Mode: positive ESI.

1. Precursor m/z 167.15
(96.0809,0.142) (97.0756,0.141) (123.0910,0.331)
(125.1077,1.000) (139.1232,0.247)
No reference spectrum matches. No confident formula. RT 165 s.

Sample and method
Source: Homo sapiens
Mass spectrometer: Q Exactive
Material: urine
Method: pHILIC, Q Exactive, positive mode MS/MS
Clinical group: resistant hypertension patients
Extract: chloroform/methanol/water (1:3:1)
Smoking: NonSmoker
Project: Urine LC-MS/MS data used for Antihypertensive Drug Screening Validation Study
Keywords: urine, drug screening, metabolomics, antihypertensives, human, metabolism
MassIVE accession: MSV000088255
